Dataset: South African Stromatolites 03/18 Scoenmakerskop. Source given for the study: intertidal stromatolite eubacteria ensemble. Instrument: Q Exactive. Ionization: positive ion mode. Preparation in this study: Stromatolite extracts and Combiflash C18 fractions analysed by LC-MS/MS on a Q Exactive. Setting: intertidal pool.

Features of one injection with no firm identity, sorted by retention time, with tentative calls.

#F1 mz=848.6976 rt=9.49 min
81.0701 13 C6H9+
83.0856 5 C6H11+
85.1014 13 C6H13+
93.0700 7 C7H9+
95.0858 16 C7H11+
97.1014 5 C7H13+
107.0856 4
109.1013 10 C8H13+
113.0963 15 C7H13O+
121.1017 9 C9H13+
123.1170 7 C9H15+
125.0963 8 C8H13O+
133.1011 4
135.1161 4 C10H15+
139.1117 4 C9H15O+
141.0912 4 C8H13O2+
141.1275 27 C9H17O+
149.1313 7
155.1069 56 C9H15O2+
180.9556 4
205.1958 6 C15H25+
223.2059 22 C15H27O+
233.1915 5
251.2005 23 C16H27O2+
269.2123 5 C16H29O3+
295.7235 4
313.2729 6 C19H37O3+
325.2379 10 C19H33O4+
358.3048 5
447.3095 4 C27H43O5+
563.3866 7
563.4684 100 C35H63O5+
575.4325 39 C35H59O6+
Assignment: Ion formula probably C51H94NO8+.

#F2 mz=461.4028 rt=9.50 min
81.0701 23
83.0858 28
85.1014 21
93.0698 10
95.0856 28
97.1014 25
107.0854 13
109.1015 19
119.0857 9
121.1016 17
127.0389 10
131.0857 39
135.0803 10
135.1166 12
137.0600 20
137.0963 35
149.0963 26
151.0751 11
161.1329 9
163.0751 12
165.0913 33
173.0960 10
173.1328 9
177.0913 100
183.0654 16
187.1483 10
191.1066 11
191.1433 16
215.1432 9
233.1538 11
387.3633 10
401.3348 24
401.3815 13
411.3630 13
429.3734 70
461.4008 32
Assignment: Neutral losses: C2H4O2 to 401.3815. Fragments with one fitting formula: 173.1328 C13H17+, 165.0913 C10H13O2+, 161.1329 C12H17+, 149.0963 C10H13O+, 137.0963 C9H13O+, 137.0600 C8H9O2+, 135.1166 C10H15+, 135.0803 C9H11O+, 131.0857 C10H11+, 127.0389 C6H7O3+, 121.1016 C9H13+, 119.0857 C9H11+, 109.1015 C8H13+, 107.0854 C8H11+, 97.1014 C7H13+, 95.0856 C7H11+, 93.0698 C7H9+, 85.1014 C6H13+, 83.0858 C6H11+, 81.0701 C6H9+.

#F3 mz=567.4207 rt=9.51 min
81.0701 19 C6H9+
93.0699 29 C7H9+
95.0856 30 C7H11+
105.0700 25 C8H9+
107.0856 26 C8H11+
109.1012 27 C8H13+
119.0856 68 C9H11+
121.1012 29 C9H13+
131.0857 17 C10H11+
133.0648 100 C9H9O+
133.1012 43 C10H13+
135.0807 13 C9H11O+
135.1170 13 C10H15+
139.1117 18 C9H15O+
143.0858 19 C11H11+
145.1013 37 C11H13+
147.1168 38 C11H15+
157.1013 35 C12H13+
159.1171 29 C12H15+
165.1274 49 C11H17O+
169.1011 13 C13H13+
171.1169 26 C13H15+
173.1324 23 C13H17+
175.1478 13 C13H19+
183.1171 22 C14H15+
185.1329 19 C14H17+
191.1430 33 C13H19O+
197.1327 23 C15H17+
199.1481 14 C15H19+
203.1432 47 C14H19O+
205.1589 39 C14H21O+
209.1323 23 C16H17+
211.1479 14 C16H19+
284.2133 18 C20H28O+•
349.2530 28 C25H33O+
567.4251 13 C40H55O2+ (precursor)
Assignment: Tentatively 4'-hydroxyechinenone, CC(C=CC=C(C)C=CC1=C(C)C(=O)CCC1(C)C)=CC=CC=C(C)C=CC=C(C)C=CC1=C(C)C(O)CCC1(C)C or a related isomer (C40H54O2, [M+H]+). Likely class: Prenol lipids. Confidence 0.51.
Ranked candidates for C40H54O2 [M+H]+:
  3'-Hydroxyechinenone, CC(C=CC=C(C)C=CC1=C(C)CC(O)CC1(C)C)=CC=CC=C(C)C=CC=C(C)C=CC1=C(C)C(=O)CCC1(C)C: 0.17
  4'-hydroxyechinenone, CC(C=CC=C(C)C=CC1=C(C)C(=O)CCC1(C)C)=CC=CC=C(C)C=CC=C(C)C=CC1=C(C)C(O)CCC1(C)C: 0.10
  CC(C=CC=C(C)C=CC1=C(C)C(=O)CCC1(C)C)=CC=CC=C(C)C=CC=C(C)C=CC1=C(C)CCC(O)C1(C)C: 0.04
  not listed: 0.69

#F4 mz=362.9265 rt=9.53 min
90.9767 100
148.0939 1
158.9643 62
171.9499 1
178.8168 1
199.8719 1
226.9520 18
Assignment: Reads as salt cluster ion (C5H5O10Na6+). Confidence 0.94.

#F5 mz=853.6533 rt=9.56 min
81.0701 2 C6H9+
85.1014 1
91.9023 1
91.9071 1
95.0856 2 C7H11+
109.1008 1
113.0964 1 C7H13O+
125.0962 1 C8H13O+
135.1165 1
141.1277 4 C9H17O+
155.1071 5 C9H15O2+
223.2061 2 C15H27O+
289.9533 1
291.1930 15 C16H28NaO3+
331.2252 3 C19H32NaO3+
585.4495 25 C35H62NaO5+
597.4122 10 C35H58NaO6+
750.4808 1
853.6533 100 C51H90NaO8+ (precursor)
Assignment: Ion formula probably C51H90NaO8+.

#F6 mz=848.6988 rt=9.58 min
77.9161 2
79.0545 5 C6H7+
81.0702 14 C6H9+
83.0859 5 C6H11+
85.1014 10 C6H13+
91.9059 4
93.0701 6 C7H9+
95.0856 14 C7H11+
97.1013 6 C7H13+
99.0806 3
103.8489 3
107.0855 6 C8H11+
109.1014 14 C8H13+
113.0961 15 C7H13O+
121.1016 10 C9H13+
123.1166 8 C9H15+
125.0963 12 C8H13O+
135.1170 7 C10H15+
139.1116 4
141.0912 5 C8H13O2+
141.1275 27 C9H17O+
153.1280 3
155.1069 62 C9H15O2+
205.1948 6 C15H25+
215.1792 4
223.2065 23 C15H27O+
233.1908 4 C16H25O+
251.2015 27 C16H27O2+
269.2120 4
313.2740 9 C19H37O3+
325.2383 8 C19H33O4+
380.3094 3
563.4680 100 C35H63O5+
575.4308 36 C35H59O6+
Assignment: Ion formula probably C51H94NO8+.

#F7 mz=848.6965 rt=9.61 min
79.0546 5 C6H7+
81.0701 14 C6H9+
85.1014 10 C6H13+
91.9047 4
93.0699 5 C7H9+
95.0855 14 C7H11+
97.1008 6 C7H13+
107.0861 5 C8H11+
109.1012 11 C8H13+
113.0960 14 C7H13O+
121.1013 6 C9H13+
123.1175 7 C9H15+
125.0962 9 C8H13O+
132.0954 3
135.1165 7 C10H15+
139.1120 4 C9H15O+
141.0911 5 C8H13O2+
141.1274 26 C9H17O+
155.1068 61 C9H15O2+
205.1953 3
223.2053 23 C15H27O+
233.1905 5 C16H25O+
251.2019 32
269.2116 8 C16H29O3+
280.2896 3
313.2747 8 C19H37O3+
325.2373 11 C19H33O4+
432.4097 3
563.4675 100 C35H63O5+
575.4315 41 C35H59O6+
616.5737 4
810.5719 3
836.6741 4
Assignment: Ion formula probably C51H94NO8+.

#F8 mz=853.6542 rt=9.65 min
79.0547 1
81.0702 2 C6H9+
85.1015 2 C6H13+
91.9035 1
93.0703 1
95.0857 2 C7H11+
97.1013 1
109.1012 1 C8H13+
113.0962 1 C7H13O+
121.1010 1
123.1171 1
125.0964 2 C8H13O+
141.1275 2 C9H17O+
155.1069 3 C9H15O2+
212.2604 1
223.2077 1
232.8870 1
291.1935 15 C16H28NaO3+
331.2251 3 C19H32NaO3+
386.0287 1
387.6941 1
585.3558 1
585.4497 29 C35H62NaO5+
597.4132 13 C35H58NaO6+
605.9348 1
619.3764 1
710.2545 1
717.7603 1
853.6539 100 C51H90NaO8+ (precursor)
Assignment: Ion formula probably C51H90NaO8+.

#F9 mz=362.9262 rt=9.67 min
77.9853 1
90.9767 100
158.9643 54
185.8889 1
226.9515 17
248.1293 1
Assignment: Likely inorganic or metal-containing ion. Confidence 0.80.

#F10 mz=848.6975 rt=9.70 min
79.0545 5 C6H7+
81.0701 18 C6H9+
83.0858 3
85.1014 11 C6H13+
93.0700 4 C7H9+
95.0856 16 C7H11+
97.1014 5 C7H13+
107.0857 6 C8H11+
109.1013 10 C8H13+
113.0964 13 C7H13O+
121.1013 8 C9H13+
123.1169 6 C9H15+
125.0962 16 C8H13O+
125.1519 2
135.1172 7 C10H15+
137.1327 2
139.1115 5 C9H15O+
141.0909 3
141.1275 23 C9H17O+
149.1326 3
155.1068 54 C9H15O2+
191.1796 2
203.7784 2
205.1957 5 C15H25+
215.1805 2
223.2057 26 C15H27O+
233.1900 7 C16H25O+
251.2009 28 C16H27O2+
265.2174 2
269.2116 7 C16H29O3+
313.2732 9 C19H37O3+
325.2379 10 C19H33O4+
394.0178 2
563.4674 100 C35H63O5+
575.4312 41 C35H59O6+
842.2000 2
Assignment: Ion formula probably C51H94NO8+.

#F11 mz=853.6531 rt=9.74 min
79.0542 1
81.0702 2 C6H9+
85.1013 2 C6H13+
91.9039 1
93.0703 1
95.0857 2 C7H11+
109.1014 1
113.0964 1
121.1014 1
123.1170 1
125.0964 2 C8H13O+
135.1171 1
141.1273 4 C9H17O+
155.1067 4 C9H15O2+
223.2064 1
251.2016 1
261.1827 1
291.1935 16 C16H28NaO3+
325.8973 1
331.2256 3 C19H32NaO3+
356.2141 1
527.0382 1
585.4493 33 C35H62NaO5+
597.4146 11 C35H58NaO6+
612.9969 1
814.8917 1
853.6533 100 C51H90NaO8+ (precursor)
Assignment: Ion formula probably C51H90NaO8+.

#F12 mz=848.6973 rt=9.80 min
79.0545 4
81.0701 18 C6H9+
83.0494 2
83.0858 6 C6H11+
85.1015 10 C6H13+
93.0700 7 C7H9+
95.0855 15 C7H11+
97.1013 5 C7H13+
107.0858 7 C8H11+
109.1013 12 C8H13+
113.0961 8 C7H13O+
119.0855 2
121.1013 10 C9H13+
123.1169 9 C9H15+
125.0962 22 C8H13O+
135.0810 3
135.1169 7 C10H15+
139.1120 2
141.1276 19 C9H17O+
149.0961 3
149.1326 3
155.1068 52 C9H15O2+
159.1173 2
191.1799 2
205.1954 7 C15H25+
215.1803 5 C16H23+
223.2061 24 C15H27O+
233.1897 8 C16H25O+
251.2010 30 C16H27O2+
269.2103 8
313.2738 10 C19H37O3+
325.2372 10 C19H33O4+
447.3070 2
563.4674 100 C35H63O5+
575.4308 49 C35H59O6+
683.4760 2
Assignment: Ion formula probably C51H94NO8+.

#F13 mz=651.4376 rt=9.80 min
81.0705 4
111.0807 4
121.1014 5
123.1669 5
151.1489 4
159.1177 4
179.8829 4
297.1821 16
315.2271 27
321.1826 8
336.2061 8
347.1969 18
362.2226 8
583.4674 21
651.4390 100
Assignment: Fragments with one fitting formula: 151.1489 C11H19+, 121.1014 C9H13+, 111.0807 C7H11O+, 81.0705 C6H9+.

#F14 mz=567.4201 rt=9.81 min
81.0701 13 C6H9+
93.0701 22 C7H9+
95.0857 19 C7H11+
105.0700 20 C8H9+
107.0854 19 C8H11+
109.1013 44 C8H13+
113.0963 8 C7H13O+
119.0857 36 C9H11+
121.1012 23 C9H13+
123.1169 12 C9H15+
131.0854 12 C10H11+
133.0650 100 C9H9O+
133.1014 25 C10H13+
135.1171 9 C10H15+
137.0961 11 C9H13O+
139.1118 14 C9H15O+
143.0861 12 C11H11+
145.1015 29 C11H13+
147.1168 20 C11H15+
149.1332 8 C11H17+
157.1011 21 C12H13+
159.1174 21 C12H15+
161.1328 9 C12H17+
169.1017 11 C13H13+
171.1169 14 C13H15+
173.1328 8 C13H17+
175.1485 12 C13H19+
183.1174 9 C14H15+
185.1327 16 C14H17+
187.1493 8 C14H19+
197.1324 13 C15H17+
203.1437 48 C14H19O+
205.1595 8 C14H21O+
209.1323 8 C16H17+
211.1490 8 C16H19+
223.1487 9 C17H19+
Assignment: Tentatively 4'-hydroxyechinenone, CC(C=CC=C(C)C=CC1=C(C)C(=O)CCC1(C)C)=CC=CC=C(C)C=CC=C(C)C=CC1=C(C)C(O)CCC1(C)C or a related isomer (C40H54O2, [M+H]+). Likely class: Prenol lipids. Confidence 0.51.
Ranked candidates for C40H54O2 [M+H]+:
  3'-Hydroxyechinenone, CC(C=CC=C(C)C=CC1=C(C)CC(O)CC1(C)C)=CC=CC=C(C)C=CC=C(C)C=CC1=C(C)C(=O)CCC1(C)C: 0.17
  4'-hydroxyechinenone, CC(C=CC=C(C)C=CC1=C(C)C(=O)CCC1(C)C)=CC=CC=C(C)C=CC=C(C)C=CC1=C(C)C(O)CCC1(C)C: 0.10
  CC(C=CC=C(C)C=CC1=C(C)C(=O)CCC1(C)C)=CC=CC=C(C)C=CC=C(C)C=CC1=C(C)CCC(O)C1(C)C: 0.04
  not listed: 0.69

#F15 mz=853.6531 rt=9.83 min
79.0545 1
81.0701 2 C6H9+
85.1014 1 C6H13+
93.0700 1
95.0855 2 C7H11+
97.1013 1
107.0856 1
109.1014 1 C8H13+
113.0964 1
121.1012 1
123.1169 1
125.0962 2 C8H13O+
133.1012 1
135.1168 1 C10H15+
141.1277 3 C9H17O+
155.1068 3 C9H15O2+
223.2059 2 C15H27O+
251.2003 1
291.1932 17 C16H28NaO3+
313.2698 1
331.2242 3 C19H32NaO3+
585.4493 30 C35H62NaO5+
597.4128 12 C35H58NaO6+
853.6528 100 C51H90NaO8+ (precursor)
Assignment: Ion formula probably C51H90NaO8+.

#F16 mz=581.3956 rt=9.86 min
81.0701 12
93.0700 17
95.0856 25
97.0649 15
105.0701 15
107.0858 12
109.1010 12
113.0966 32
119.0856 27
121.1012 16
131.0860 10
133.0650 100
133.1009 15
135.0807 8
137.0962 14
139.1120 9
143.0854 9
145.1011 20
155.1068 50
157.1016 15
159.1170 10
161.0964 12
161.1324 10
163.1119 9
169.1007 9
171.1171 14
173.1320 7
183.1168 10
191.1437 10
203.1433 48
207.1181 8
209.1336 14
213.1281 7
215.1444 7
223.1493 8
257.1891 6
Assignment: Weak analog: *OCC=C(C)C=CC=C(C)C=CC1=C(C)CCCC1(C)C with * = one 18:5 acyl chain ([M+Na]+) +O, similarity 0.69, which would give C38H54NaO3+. Fragments with one fitting formula: 171.1171 C13H15+, 169.1007 C13H13+, 163.1119 C11H15O+, 161.1324 C12H17+, 159.1170 C12H15+, 157.1016 C12H13+, 155.1068 C9H15O2+, 145.1011 C11H13+, 143.0854 C11H11+, 139.1120 C9H15O+, 137.0962 C9H13O+, 135.0807 C9H11O+, 133.1009 C10H13+, 131.0860 C10H11+, 121.1012 C9H13+, 119.0856 C9H11+, 113.0966 C7H13O+, 109.1010 C8H13+, 107.0858 C8H11+, 105.0701 C8H9+, 97.0649 C6H9O+, 95.0856 C7H11+, 93.0700 C7H9+, 81.0701 C6H9+.
